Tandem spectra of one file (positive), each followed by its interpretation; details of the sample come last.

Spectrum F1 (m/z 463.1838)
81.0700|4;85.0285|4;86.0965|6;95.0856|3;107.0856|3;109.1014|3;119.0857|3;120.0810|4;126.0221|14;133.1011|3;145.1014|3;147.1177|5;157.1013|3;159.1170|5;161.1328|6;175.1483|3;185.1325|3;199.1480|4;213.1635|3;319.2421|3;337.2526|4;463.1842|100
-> [M+Na]+ of C24H28N2O6; best candidate, uncertain: Diferuloyl putrescine, COc1cc(C=CC(=O)NCCCCNC(=O)C=Cc2ccc(O)c(OC)c2)ccc1O. This ion alone may not settle the call. (p = 0.58). RT 3.7 min.
Peak formulas, by exact mass: 81.0700 = C6H9+; 85.0285 = C4H5O2+; 86.0965 = C5H12N+; 95.0856 = C7H11+; 107.0856 = C8H11+; 109.1014 = C8H13+; 119.0857 = C9H11+; 120.0810 = C8H10N+; 133.1011 = C10H13+; 145.1014 = C11H13+; 147.1177 = C11H15+; 157.1013 = C12H13+; 159.1170 = C12H15+; 161.1328 = C12H17+; 175.1483 = C13H19+; 185.1325 = C14H17+; 199.1480 = C15H19+; 213.1635 = C16H21+; 463.1842 = C24H28N2NaO6+ (precursor)

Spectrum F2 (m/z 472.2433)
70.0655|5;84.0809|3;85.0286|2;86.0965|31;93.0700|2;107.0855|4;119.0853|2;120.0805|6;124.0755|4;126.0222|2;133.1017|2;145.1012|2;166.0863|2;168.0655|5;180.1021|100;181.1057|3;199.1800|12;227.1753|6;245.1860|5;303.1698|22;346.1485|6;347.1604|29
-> Tentative composition C25H34N3O6+. This spectrum alone may not be enough to confirm it. (p = 0.71). RT 3.8 min.
Peak formulas, by exact mass: 70.0655 = C4H8N+; 86.0965 = C5H12N+; 107.0855 = C8H11+; 120.0805 = C8H10N+; 124.0755 = C7H10NO+; 168.0655 = C8H10NO3+; 180.1021 = C10H14NO2+; 199.1800 = C11H23N2O+; 227.1753 = C12H23N2O2+; 245.1860 = C12H25N2O3+; 303.1698 = C17H23N2O3+; 347.1604 = C18H23N2O5+
Chance of each structure for C25H33N3O6 [M+H]+: O=C(C=Cc1ccc(O)c(O)c1)NCCCCNCCCNC(=O)CCc1ccc(O)c(O)c1 12%; NCCCCN(CCCNC(=O)CCc1ccc(O)c(O)c1)C(=O)C=Cc1ccc(O)c(O)c1 (in silico) 3%; something else 85%

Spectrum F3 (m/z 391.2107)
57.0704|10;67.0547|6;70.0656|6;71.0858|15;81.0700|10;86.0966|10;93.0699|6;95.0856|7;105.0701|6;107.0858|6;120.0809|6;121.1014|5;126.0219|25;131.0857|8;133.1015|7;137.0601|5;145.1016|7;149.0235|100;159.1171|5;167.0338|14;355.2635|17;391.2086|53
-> Tentative composition C20H32NaO6+. This scan alone may not settle the call. (p = 0.67). RT 3.8 min.
Peak formulas, by exact mass: 57.0704 = C4H9+; 67.0547 = C5H7+; 71.0858 = C5H11+; 81.0700 = C6H9+; 93.0699 = C7H9+; 95.0856 = C7H11+; 105.0701 = C8H9+; 107.0858 = C8H11+; 121.1014 = C9H13+; 131.0857 = C10H11+; 133.1015 = C10H13+; 137.0601 = C8H9O2+; 145.1016 = C11H13+; 149.0235 = C8H5O3+; 159.1171 = C12H15+; 167.0338 = C8H7O4+; 391.2086 = C20H32NaO6+ (precursor)

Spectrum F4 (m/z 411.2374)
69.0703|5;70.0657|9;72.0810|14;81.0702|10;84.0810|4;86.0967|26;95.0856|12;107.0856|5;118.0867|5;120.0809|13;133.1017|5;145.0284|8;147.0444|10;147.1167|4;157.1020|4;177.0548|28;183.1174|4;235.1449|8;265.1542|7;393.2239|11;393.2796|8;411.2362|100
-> Ranked ion formulas (unconfirmed): C23H31N4O3+ (90% of fragment height). By mass alone: 157.1020 C12H13+, 147.1167 C11H15+, 133.1017 C10H13+, 120.0809 C8H10N+, 118.0867 C5H12NO2+, 107.0856 C8H11+, 95.0856 C7H11+, 86.0967 C5H12N+, 84.0810 C5H10N+, 81.0702 C6H9+, 72.0810 C4H10N+, 70.0657 C4H8N+, 69.0703 C5H9+. Commonly read as 120.0809 (phenylalanine immonium), 86.0967 (leucine or isoleucine immonium), 70.0657 (proline immonium), though other structures fit. RT 3.8 min.

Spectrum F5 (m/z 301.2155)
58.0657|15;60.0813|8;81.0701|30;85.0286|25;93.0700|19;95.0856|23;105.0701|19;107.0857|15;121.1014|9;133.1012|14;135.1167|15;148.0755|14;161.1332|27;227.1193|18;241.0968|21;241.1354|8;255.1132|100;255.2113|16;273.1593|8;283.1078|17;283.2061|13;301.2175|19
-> The ion is C20H29O2+. (p = 1.00). RT 3.8 min.
Peak formulas, by exact mass: 81.0701 = C6H9+; 85.0286 = C4H5O2+; 93.0700 = C7H9+; 95.0856 = C7H11+; 105.0701 = C8H9+; 107.0857 = C8H11+; 121.1014 = C9H13+; 133.1012 = C10H13+; 135.1167 = C10H15+; 161.1332 = C12H17+; 255.2113 = C19H27+; 283.2061 = C20H27O+; 301.2175 = C20H29O2+ (precursor)

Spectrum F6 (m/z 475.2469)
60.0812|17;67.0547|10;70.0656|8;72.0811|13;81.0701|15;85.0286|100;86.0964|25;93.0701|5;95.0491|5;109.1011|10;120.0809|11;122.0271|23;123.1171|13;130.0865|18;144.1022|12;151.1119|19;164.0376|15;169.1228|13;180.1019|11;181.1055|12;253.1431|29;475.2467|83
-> Likely formula C22H38N2O7S ([M+H]+, ion C22H39N2O7S+). (p = 0.75). RT 3.8 min.
Peak formulas, by exact mass: 60.0812 = C3H10N+; 67.0547 = C5H7+; 70.0656 = C4H8N+; 72.0811 = C4H10N+; 81.0701 = C6H9+; 85.0286 = C4H5O2+; 86.0964 = C5H12N+; 93.0701 = C7H9+; 95.0491 = C6H7O+; 109.1011 = C8H13+; 120.0809 = C8H10N+; 122.0271 = C3H8NO2S+; 123.1171 = C9H15+; 130.0865 = C6H12NO2+; 144.1022 = C7H14NO2+; 151.1119 = C10H15O+; 164.0376 = C5H10NO3S+; 169.1228 = C10H17O2+; 180.1019 = C10H14NO2+; 181.1055 = C11H17S+; 253.1431 = C14H21O4+; 475.2467 = C22H39N2O7S+ (precursor)
Chance of each structure for C22H38N2O7S [M+H]+: CCCCCC=CC(CC(=O)OC(CC(=O)[O-])C[N+](C)(C)C)SCC(NC(C)=O)C(=O)O (in silico) 15%; something else 85%

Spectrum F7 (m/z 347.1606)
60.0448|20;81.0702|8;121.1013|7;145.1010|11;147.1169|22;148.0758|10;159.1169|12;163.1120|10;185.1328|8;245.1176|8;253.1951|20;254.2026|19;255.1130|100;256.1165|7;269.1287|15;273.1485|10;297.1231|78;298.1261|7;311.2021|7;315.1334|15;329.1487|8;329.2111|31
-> Likely formula C18H22N2O5 ([M+H]+, ion C18H23N2O5+). (p = 0.83). RT 3.8 min.
Peak formulas, by exact mass: 60.0448 = C2H6NO+; 81.0702 = C6H9+; 121.1013 = C9H13+; 145.1010 = C11H13+; 147.1169 = C11H15+; 148.0758 = C9H10NO+; 159.1169 = C12H15+; 163.1120 = C11H15O+; 185.1328 = C14H17+; 245.1176 = C15H17O3+; 255.1130 = C15H15N2O2+; 269.1287 = C16H17N2O2+; 273.1485 = C17H21O3+; 297.1231 = C17H17N2O3+; 315.1334 = C17H19N2O4+; 329.1487 = C18H21N2O4+

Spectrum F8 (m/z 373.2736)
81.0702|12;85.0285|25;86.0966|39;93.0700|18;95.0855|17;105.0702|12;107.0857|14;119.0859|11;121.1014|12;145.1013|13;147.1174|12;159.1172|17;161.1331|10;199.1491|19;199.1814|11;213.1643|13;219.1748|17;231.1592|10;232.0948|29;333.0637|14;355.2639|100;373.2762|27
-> Precursor loses H2O to 355.2639. By mass alone: 161.1331 C12H17+, 159.1172 C12H15+, 147.1174 C11H15+, 145.1013 C11H13+, 121.1014 C9H13+, 119.0859 C9H11+, 107.0857 C8H11+, 105.0702 C8H9+, 95.0855 C7H11+, 93.0700 C7H9+, 86.0966 C5H12N+, 85.0285 C4H5O2+, 81.0702 C6H9+. Commonly read as 86.0966 (leucine or isoleucine immonium), though other structures fit. RT 3.8 min.
